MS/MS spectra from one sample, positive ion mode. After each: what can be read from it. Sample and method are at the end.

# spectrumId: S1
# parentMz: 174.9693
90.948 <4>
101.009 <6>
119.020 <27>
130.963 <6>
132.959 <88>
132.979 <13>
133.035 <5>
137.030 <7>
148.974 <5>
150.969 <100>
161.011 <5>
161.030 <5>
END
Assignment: Reads as iron adduct ion (FeC4H7O4+). (p = 0.69). Elutes at 21.7 min.

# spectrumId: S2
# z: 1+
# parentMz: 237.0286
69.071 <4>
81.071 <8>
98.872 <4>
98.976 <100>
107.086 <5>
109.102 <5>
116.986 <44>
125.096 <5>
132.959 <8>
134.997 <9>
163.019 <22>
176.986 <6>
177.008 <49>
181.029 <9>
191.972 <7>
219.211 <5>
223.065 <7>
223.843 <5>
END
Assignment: Reads as calcium adduct ion (CaC7H12NO4Na+). (p = 0.77). Elutes at 21.7 min.

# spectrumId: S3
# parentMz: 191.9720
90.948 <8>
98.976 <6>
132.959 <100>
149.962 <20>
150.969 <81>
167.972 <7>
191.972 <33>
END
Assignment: Reads as inorganic or metal-containing ion. (p = 0.80). Elutes at 21.8 min.

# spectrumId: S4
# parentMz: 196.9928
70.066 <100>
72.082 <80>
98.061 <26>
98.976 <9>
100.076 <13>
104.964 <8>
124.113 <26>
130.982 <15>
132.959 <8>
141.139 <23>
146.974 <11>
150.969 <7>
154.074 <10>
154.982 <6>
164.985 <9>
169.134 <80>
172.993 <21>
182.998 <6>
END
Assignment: Reads as inorganic or metal-containing ion. A better scan would help confirm this. (p = 0.68). Elutes at 21.8 min.

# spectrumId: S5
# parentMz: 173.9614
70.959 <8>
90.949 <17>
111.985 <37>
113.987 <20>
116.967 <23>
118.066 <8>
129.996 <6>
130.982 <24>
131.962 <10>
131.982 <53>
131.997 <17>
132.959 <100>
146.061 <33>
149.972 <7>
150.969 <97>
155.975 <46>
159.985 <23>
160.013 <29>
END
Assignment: Reads as inorganic or metal-containing ion. (p = 0.80). Elutes at 21.8 min.

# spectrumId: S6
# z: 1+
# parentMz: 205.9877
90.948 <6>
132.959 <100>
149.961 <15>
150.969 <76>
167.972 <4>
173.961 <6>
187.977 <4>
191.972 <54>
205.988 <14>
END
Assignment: Reads as inorganic or metal-containing ion. (p = 0.80). Elutes at 21.8 min.

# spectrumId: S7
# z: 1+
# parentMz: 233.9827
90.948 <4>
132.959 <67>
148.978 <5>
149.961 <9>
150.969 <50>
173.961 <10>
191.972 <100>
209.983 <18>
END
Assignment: Reads as inorganic or metal-containing ion. (p = 0.80). Elutes at 21.9 min.

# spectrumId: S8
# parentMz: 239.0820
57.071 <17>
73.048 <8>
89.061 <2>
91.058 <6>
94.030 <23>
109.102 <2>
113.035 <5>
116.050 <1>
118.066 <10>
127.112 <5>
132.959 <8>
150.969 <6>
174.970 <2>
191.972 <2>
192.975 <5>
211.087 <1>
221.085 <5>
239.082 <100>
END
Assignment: Likely formula C14H10N2O2 ([M+H]+, ion C14H11N2O2+). Elutes at 21.9 min.

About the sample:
Sample origin: Pseudomonas fluorescens
MS platform: Q Exactive
Preparation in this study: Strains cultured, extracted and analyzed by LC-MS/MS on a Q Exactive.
Strain: FW300-N2E3
Study: Tiny Earth JGI strains Batch 1
Accession: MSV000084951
